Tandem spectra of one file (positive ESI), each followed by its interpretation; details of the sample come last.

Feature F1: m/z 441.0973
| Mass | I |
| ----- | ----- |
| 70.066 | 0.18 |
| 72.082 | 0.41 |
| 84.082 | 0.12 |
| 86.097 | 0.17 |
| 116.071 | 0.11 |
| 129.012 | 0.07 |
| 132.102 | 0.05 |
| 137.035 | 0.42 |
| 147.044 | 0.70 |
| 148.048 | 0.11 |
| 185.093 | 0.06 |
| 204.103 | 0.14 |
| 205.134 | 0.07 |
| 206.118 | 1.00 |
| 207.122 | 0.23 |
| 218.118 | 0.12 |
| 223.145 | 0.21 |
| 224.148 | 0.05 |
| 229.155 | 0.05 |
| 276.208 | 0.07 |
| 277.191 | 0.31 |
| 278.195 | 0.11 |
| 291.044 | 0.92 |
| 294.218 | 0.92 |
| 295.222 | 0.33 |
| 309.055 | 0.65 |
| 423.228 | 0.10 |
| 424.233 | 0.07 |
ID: Losses from the precursor: C5H8O4 to 309.055. By mass alone: 116.071 C5H10NO2+, 86.097 C5H12N+, 84.082 C5H10N+, 72.082 C4H10N+, 70.066 C4H8N+. Elutes at 584 s.

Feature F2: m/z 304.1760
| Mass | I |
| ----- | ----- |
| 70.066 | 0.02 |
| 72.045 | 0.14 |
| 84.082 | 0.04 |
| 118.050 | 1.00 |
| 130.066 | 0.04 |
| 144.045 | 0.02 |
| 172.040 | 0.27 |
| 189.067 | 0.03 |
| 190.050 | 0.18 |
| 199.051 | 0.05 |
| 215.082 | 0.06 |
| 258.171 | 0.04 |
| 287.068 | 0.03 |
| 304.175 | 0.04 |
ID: Best ion formula, uncertain: C14H26NO6+. Estimated probability 0.51. Elutes at 584 s.
Assigned peaks: m/z 72.045 C3H6NO+; m/z 118.050 C4H8NO3+; m/z 130.066 C9H8N+; m/z 258.171 C13H24NO4+ loss of CH2O2; m/z 304.175 C14H26NO6+ (precursor)

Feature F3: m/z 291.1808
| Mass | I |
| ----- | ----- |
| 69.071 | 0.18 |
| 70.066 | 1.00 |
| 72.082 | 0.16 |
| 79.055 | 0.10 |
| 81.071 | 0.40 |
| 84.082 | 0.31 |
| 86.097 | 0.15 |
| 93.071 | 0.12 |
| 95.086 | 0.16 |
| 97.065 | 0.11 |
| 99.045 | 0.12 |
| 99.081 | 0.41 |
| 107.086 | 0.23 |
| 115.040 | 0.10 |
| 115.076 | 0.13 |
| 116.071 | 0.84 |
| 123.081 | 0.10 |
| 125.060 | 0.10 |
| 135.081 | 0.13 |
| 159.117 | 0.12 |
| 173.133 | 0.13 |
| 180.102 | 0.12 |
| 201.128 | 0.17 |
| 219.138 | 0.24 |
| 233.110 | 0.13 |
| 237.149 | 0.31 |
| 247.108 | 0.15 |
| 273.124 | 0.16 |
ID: Losses from the precursor: 3 H2O to 237.149. By mass alone: 116.071 C5H10NO2+, 115.076 C6H11O2+, 115.040 C5H7O3+, 99.081 C6H11O+, 99.045 C5H7O2+, 97.065 C6H9O+, 95.086 C7H11+, 86.097 C5H12N+, 84.082 C5H10N+, 81.071 C6H9+, 79.055 C6H7+, 72.082 C4H10N+, 70.066 C4H8N+, 69.071 C5H9+. Elutes at 587 s.

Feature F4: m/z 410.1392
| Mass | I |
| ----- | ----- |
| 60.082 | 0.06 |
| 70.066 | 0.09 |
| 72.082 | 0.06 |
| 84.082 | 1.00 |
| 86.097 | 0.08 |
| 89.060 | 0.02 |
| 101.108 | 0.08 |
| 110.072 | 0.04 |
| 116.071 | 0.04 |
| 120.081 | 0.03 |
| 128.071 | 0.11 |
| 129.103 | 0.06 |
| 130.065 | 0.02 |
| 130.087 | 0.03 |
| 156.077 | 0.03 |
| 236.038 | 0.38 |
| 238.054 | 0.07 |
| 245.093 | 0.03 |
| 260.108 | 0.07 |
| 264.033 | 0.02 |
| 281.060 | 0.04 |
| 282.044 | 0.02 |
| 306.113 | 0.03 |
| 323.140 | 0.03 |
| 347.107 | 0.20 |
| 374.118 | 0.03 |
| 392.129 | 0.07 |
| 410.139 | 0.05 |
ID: Likely formula C18H23N3O6S ([M+H]+, ion C18H24N3O6S+). Likely class: Carboxylic acids and derivatives. Estimated probability 0.86. Elutes at 584 s.
Assigned peaks: m/z 60.082 C3H10N+; m/z 70.066 C4H8N+; m/z 72.082 C4H10N+; m/z 84.082 C5H10N+; m/z 86.097 C5H12N+; m/z 101.108 C5H13N2+; m/z 110.072 C5H8N3+; m/z 128.071 C6H10NO2+; m/z 129.103 C6H13N2O+; m/z 236.038 C11H10NO3S+; m/z 238.054 C11H12NO3S+; m/z 260.108 C10H18N3O3S+; m/z 347.107 C17H19N2O4S+ loss of CH5NO2; m/z 392.129 C18H22N3O5S+ loss of H2O; m/z 410.139 C18H24N3O6S+ (precursor)

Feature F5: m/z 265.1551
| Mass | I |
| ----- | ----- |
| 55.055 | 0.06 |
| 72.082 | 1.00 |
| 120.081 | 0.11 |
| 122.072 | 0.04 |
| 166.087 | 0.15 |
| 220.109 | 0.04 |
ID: Likely Valylphenylalanine, CC(C)C(N)C(=O)NC(Cc1ccccc1)C(=O)O or a close isomer (C14H20N2O3, [M+H]+). Likely class: Carboxylic acids and derivatives. Estimated probability 0.77. Elutes at 585 s.
Assigned peaks: m/z 55.055 C4H7+; m/z 72.082 C4H10N+; m/z 120.081 C8H10N+; m/z 166.087 C9H12NO2+ loss of C5H9NO
Candidates for C14H20N2O3 [M+H]+, with the chance of each: Valylphenylalanine, CC(C)C(N)C(=O)NC(Cc1ccccc1)C(=O)O, p=0.77; not listed, p=0.23

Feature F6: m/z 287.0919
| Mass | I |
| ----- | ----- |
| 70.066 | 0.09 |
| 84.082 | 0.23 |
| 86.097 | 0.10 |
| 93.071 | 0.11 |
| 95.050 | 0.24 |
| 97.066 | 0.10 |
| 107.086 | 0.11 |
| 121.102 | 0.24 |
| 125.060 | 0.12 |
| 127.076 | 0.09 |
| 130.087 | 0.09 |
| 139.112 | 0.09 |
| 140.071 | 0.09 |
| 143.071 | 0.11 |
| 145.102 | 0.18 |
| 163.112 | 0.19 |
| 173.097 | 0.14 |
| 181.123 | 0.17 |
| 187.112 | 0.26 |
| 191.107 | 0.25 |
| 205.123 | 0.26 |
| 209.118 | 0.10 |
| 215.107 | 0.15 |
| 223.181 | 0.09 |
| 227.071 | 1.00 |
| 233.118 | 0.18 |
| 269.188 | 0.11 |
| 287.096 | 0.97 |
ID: Losses from the precursor: C2H4O2 to 227.071. By mass alone: 145.102 C11H13+, 125.060 C7H9O2+, 107.086 C8H11+, 97.066 C6H9O+, 95.050 C6H7O+, 93.071 C7H9+, 86.097 C5H12N+, 84.082 C5H10N+, 70.066 C4H8N+. Elutes at 587 s.

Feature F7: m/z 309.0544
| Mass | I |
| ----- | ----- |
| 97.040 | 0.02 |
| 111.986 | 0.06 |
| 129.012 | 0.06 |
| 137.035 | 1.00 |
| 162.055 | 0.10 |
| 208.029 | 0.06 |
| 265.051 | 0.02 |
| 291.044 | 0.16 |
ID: Candidate ion formulas, none certain: C13H13N2O5S+, score 0.89. The first would be C13H12N2O5S as [M+H]+. Under C13H13N2O5S+: peaks explained: 291.044 C13H11N2O4S+, 162.055 C9H8NO2+, 137.035 C6H5N2O2+, 129.012 C4H5N2OS+, 111.986 C4H2NOS+. Losses from the precursor: H2O to 291.044. Elutes at 584 s.

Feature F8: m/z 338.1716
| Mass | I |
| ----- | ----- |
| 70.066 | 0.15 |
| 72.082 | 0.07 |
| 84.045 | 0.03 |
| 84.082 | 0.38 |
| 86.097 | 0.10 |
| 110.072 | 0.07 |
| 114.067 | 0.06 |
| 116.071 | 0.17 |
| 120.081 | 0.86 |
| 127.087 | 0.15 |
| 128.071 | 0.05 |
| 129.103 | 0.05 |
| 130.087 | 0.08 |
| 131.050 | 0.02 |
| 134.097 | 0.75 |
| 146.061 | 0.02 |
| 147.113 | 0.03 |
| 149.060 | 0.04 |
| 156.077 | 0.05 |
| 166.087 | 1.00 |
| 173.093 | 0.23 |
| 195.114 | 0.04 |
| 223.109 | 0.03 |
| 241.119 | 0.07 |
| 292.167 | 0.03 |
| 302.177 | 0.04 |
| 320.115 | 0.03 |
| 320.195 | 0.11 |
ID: Likely formula C16H23N3O5 ([M+H]+, ion C16H24N3O5+). Estimated probability 0.87. Elutes at 585 s.
Assigned peaks: m/z 70.066 C4H8N+; m/z 72.082 C4H10N+; m/z 84.082 C5H10N+; m/z 86.097 C5H12N+; m/z 110.072 C5H8N3+; m/z 114.067 C4H8N3O+; m/z 116.071 C5H10NO2+; m/z 120.081 C8H10N+; m/z 127.087 C6H11N2O+; m/z 128.071 C6H10NO2+; m/z 129.103 C6H13N2O+; m/z 130.087 C6H12NO2+; m/z 134.097 C9H12N+; m/z 156.077 C6H10N3O2+; m/z 166.087 C9H12NO2+; m/z 173.093 C7H13N2O3+; m/z 195.114 C10H15N2O2+; m/z 241.119 C11H17N2O4+ loss of C5H7NO

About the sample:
Species: Mus musculus
Instrument: Q-Exactive
Study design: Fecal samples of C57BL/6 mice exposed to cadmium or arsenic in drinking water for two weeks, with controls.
Run details: material: feces; time: 2 weeks exposure; strain: C57BL/6; method: nanoLC Q-Exactive positive DDA; medium: drinking water
Dataset: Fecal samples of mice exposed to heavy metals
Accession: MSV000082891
